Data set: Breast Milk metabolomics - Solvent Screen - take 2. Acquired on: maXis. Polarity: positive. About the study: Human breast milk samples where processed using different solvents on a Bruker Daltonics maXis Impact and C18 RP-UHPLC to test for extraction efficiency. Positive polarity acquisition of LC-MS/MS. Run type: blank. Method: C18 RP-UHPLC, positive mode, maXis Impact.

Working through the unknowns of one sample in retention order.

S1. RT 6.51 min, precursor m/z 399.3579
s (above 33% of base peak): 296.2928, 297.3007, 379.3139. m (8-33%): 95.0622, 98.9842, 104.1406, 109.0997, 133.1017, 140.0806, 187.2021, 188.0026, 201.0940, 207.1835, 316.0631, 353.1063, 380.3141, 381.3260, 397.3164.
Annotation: Peaks explained: 296.2928 C19H38NO+, 207.1835 C13H23N2+, 109.0997 C8H13+. Ion formula probably C23H47N2O3+. Confidence 0.69.
Chance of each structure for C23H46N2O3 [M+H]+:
  pendecamaine, CCCCCCCCCCCCCCCC(=O)NCCC[N+](C)(C)CC(=O)[O-] (0.49)
  other (0.51)

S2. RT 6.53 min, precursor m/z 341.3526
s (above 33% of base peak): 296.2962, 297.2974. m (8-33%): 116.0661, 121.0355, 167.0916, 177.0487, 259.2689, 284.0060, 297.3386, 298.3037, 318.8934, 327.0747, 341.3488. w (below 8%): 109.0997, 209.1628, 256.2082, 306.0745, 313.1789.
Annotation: Losses from the precursor: C2H7N to 296.2962.

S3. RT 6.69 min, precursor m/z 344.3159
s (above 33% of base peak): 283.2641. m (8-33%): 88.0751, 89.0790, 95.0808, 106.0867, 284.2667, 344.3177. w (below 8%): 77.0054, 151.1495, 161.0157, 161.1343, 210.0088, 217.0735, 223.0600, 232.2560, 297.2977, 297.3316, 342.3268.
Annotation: Fragments: 283.2641 C18H35O2+, 106.0867 C4H12NO2+. C20H42NO3+; most likely C20H41NO3 as [M+H]+. No structure assigned. Likely class: Fatty Acyls. Confidence 0.88.
Chance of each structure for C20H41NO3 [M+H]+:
  N,N-bis(2-hydroxyethyl)hexadecanamide, CCCCCCCCCCCCCCCC(=O)N(CCO)CCO (0.38)
  other (0.62)

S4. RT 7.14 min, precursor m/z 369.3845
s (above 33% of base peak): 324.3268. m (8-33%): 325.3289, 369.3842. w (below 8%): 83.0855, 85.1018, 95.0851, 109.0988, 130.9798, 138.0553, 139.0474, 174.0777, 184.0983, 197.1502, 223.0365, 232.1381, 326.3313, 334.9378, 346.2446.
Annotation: Losses from the precursor: C2H7N to 324.3268. Fragment formulas: 324.3268 C21H42NO+, 85.1018 C6H13+. [M+H]+ of C23H48N2O; probably Stearamidopropyl dimethylamine, CCCCCCCCCCCCCCCCCC(=O)NCCCN(C)C or a near isomer. Likely class: Fatty Acyls. Confidence 0.77.
Chance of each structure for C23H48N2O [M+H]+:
  Stearamidopropyl dimethylamine, CCCCCCCCCCCCCCCCCC(=O)NCCCN(C)C (0.77)
  other (0.23)

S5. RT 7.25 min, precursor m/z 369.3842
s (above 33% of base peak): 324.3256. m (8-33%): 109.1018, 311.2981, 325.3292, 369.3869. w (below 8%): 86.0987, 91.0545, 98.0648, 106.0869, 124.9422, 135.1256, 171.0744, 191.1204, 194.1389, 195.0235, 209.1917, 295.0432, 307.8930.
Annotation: Losses from the precursor: C2H7N to 324.3256. Fragment formulas: 324.3256 C21H42NO+, 109.1018 C8H13+. C23H49N2O+; most likely C23H48N2O as [M+H]+. No structure assigned. Confidence 0.86.
Chance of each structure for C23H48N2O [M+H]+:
  Stearamidopropyl dimethylamine, CCCCCCCCCCCCCCCCCC(=O)NCCCN(C)C (0.43)
  N-[3-(dimethylamino)propyl]-16-methylheptadecanamide, CC(C)CCCCCCCCCCCCCCC(=O)NCCCN(C)C (0.10)
  N-[1-(dimethylamino)propan-2-yl]octadecanamide, CCCCCCCCCCCCCCCCCC(=O)NC(C)CN(C)C (0.05)
  other (0.42)

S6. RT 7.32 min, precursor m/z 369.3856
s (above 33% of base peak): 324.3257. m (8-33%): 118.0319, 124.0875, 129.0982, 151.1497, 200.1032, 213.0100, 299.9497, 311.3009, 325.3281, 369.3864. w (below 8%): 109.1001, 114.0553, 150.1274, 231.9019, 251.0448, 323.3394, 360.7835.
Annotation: Losses from the precursor: C2H7N to 324.3257. Fragments: 324.3257 C21H42NO+, 323.3394 C21H43N2+, 151.1497 C11H19+, 109.1001 C8H13+. Ion formula probably C23H49N2O+. Confidence 0.53.
Chance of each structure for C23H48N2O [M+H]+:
  Stearamidopropyl dimethylamine, CCCCCCCCCCCCCCCCCC(=O)NCCCN(C)C (0.32)
  N-[3-(dimethylamino)propyl]-16-methylheptadecanamide, CC(C)CCCCCCCCCCCCCCC(=O)NCCCN(C)C (0.06)
  other (0.62)

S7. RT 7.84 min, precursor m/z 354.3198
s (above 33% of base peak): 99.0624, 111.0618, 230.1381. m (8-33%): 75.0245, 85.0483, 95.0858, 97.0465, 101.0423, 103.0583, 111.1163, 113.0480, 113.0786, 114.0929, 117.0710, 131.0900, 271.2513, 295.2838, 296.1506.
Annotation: Small ions: 114.0929 C6H12NO+, 111.1163 C8H15+, 95.0858 C7H11+.

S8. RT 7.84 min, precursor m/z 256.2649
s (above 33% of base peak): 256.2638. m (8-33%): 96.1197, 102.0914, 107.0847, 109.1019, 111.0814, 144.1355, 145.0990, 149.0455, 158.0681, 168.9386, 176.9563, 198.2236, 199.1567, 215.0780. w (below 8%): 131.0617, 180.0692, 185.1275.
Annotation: Not annotated.
